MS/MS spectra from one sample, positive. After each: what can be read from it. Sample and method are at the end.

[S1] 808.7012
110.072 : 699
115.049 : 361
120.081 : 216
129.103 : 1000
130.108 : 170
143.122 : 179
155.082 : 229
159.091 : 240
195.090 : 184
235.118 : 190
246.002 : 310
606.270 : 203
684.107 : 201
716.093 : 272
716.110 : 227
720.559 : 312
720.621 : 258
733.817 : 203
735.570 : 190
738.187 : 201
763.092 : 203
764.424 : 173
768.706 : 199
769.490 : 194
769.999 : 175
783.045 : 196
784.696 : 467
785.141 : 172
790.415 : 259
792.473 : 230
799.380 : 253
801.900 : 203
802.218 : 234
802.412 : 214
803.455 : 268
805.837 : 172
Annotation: Small ions: 120.081 C8H10N+, 115.049 C4H7N2O2+. Commonly read as 120.081 (phenylalanine immonium), though other structures fit. No formula scored well. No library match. The spectrum may be mixed. RT 862 s. Energy setting: 15.

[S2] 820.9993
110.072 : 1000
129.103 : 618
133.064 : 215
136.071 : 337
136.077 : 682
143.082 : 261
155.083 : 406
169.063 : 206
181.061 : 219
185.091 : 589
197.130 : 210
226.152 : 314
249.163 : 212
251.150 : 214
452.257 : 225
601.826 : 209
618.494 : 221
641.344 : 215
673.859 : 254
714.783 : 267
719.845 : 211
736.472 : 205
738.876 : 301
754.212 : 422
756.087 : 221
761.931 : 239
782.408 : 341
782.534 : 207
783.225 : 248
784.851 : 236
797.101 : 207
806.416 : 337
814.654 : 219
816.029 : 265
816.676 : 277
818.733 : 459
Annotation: Small ions: 136.077 C8H10NO+, 129.103 C6H13N2O+. Commonly read as 136.077 (tyrosine immonium), though other structures fit. No formula scored well. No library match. The spectrum may be mixed. RT 867 s. Energy setting: 15.

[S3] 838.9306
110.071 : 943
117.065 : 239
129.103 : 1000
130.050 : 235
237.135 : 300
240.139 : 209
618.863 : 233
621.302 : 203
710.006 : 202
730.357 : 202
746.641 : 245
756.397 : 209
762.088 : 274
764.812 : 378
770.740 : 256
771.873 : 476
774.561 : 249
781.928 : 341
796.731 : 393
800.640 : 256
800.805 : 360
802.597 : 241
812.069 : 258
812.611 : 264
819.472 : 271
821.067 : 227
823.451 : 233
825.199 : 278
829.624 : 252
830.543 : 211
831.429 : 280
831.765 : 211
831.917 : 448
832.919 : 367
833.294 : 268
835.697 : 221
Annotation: Small ions: 130.050 C5H8NO3+. No formula scored well. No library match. The spectrum may be mixed. RT 867 s. Energy setting: 15.

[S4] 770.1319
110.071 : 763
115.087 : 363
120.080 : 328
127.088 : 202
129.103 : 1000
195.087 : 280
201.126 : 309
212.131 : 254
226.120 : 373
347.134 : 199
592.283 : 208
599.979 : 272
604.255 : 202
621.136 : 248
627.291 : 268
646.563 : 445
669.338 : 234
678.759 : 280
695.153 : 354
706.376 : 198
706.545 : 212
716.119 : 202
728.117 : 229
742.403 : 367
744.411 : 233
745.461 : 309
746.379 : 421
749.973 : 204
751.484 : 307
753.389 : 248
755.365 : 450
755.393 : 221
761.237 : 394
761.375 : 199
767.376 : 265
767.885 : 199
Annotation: Small ions: 129.103 C6H13N2O+, 127.088 C6H11N2O+, 120.080 C8H10N+, 115.087 C5H11N2O+. Commonly read as 120.080 (phenylalanine immonium), though other structures fit. No formula scored well. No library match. The spectrum may be mixed. RT 868 s. Energy setting: 15.

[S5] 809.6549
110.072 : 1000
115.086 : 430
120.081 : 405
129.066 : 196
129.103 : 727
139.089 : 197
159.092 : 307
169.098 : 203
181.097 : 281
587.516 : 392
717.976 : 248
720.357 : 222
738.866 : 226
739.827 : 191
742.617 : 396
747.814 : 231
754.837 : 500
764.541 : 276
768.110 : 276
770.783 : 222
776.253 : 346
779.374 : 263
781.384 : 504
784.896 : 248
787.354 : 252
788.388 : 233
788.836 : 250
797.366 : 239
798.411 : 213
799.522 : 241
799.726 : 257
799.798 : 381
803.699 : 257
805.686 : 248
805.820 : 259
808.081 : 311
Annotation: Small ions: 129.103 C6H13N2O+, 120.081 C8H10N+, 115.086 C5H11N2O+. Commonly read as 120.081 (phenylalanine immonium), though other structures fit. No formula scored well. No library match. The spectrum may be mixed. RT 868 s. Energy setting: 15.

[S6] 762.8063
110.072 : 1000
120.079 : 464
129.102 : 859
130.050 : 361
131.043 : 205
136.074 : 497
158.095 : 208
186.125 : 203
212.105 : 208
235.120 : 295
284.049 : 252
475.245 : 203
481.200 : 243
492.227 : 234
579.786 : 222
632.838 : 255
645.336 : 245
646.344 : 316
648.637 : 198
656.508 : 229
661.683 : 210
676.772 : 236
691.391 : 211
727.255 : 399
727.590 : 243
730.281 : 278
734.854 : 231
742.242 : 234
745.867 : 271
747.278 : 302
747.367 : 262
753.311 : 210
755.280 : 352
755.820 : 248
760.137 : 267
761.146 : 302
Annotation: Small ions: 130.050 C5H8NO3+. No formula scored well. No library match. The spectrum may be mixed. RT 874 s. Energy setting: 15.

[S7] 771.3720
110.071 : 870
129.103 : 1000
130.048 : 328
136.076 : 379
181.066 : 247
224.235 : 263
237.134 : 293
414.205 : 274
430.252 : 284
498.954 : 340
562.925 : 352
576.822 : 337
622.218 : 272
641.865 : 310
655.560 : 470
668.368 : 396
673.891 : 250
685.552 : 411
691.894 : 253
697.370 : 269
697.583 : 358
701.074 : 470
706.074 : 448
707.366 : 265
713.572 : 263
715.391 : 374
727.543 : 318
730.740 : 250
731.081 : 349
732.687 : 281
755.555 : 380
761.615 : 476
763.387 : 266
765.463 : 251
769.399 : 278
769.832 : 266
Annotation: Small ions: 136.076 C8H10NO+. Commonly read as 136.076 (tyrosine immonium), though other structures fit. No formula scored well. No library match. The spectrum may be mixed. RT 875 s. Energy setting: 15.

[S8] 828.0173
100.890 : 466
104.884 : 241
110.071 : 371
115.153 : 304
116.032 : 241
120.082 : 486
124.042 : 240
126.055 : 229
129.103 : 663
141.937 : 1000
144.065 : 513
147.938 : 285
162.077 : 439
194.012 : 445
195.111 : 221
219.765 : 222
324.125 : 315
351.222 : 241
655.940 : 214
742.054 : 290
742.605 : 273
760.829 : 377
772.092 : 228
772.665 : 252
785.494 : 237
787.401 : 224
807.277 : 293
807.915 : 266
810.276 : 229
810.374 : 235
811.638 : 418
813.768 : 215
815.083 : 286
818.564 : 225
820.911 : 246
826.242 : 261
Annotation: Small ions: 144.065 C6H10NO3+, 120.082 C8H10N+. Commonly read as 120.082 (phenylalanine immonium), though other structures fit. No formula scored well. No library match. The spectrum may be mixed. RT 878 s. Energy setting: 15.

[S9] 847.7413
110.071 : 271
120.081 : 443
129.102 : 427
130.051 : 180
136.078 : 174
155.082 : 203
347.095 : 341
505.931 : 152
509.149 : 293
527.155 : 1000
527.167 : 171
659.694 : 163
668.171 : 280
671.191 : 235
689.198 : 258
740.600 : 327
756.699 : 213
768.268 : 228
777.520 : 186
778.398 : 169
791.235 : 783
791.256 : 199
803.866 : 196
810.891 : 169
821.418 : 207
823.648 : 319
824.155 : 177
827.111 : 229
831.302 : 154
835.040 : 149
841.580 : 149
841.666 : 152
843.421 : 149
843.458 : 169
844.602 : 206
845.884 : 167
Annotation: Small ions: 130.051 C5H8NO3+, 120.081 C8H10N+. Commonly read as 120.081 (phenylalanine immonium), though other structures fit. No formula scored well. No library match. The spectrum may be mixed. RT 879 s. Energy setting: 15.

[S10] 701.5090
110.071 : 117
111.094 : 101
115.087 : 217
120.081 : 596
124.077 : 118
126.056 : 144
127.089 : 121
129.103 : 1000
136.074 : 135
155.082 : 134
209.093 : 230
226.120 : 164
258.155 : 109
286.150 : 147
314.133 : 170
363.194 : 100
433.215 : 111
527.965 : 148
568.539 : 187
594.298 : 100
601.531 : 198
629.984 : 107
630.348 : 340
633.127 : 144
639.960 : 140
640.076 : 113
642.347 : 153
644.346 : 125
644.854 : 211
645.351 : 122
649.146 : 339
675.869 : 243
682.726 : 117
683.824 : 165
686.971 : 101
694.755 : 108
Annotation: Small ions: 120.081 C8H10N+, 115.087 C5H11N2O+. Commonly read as 120.081 (phenylalanine immonium), though other structures fit. No formula scored well. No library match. The spectrum may be mixed. RT 893 s. Energy setting: 15.

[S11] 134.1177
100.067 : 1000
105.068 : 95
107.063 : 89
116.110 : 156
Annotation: Ion formula probably C6H16NO2+. Much of the strong signal is not assigned to this ion. RT 1407 s. Energy setting: 15.

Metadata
Mass spectrometer: Waters SYNAPT G2-S
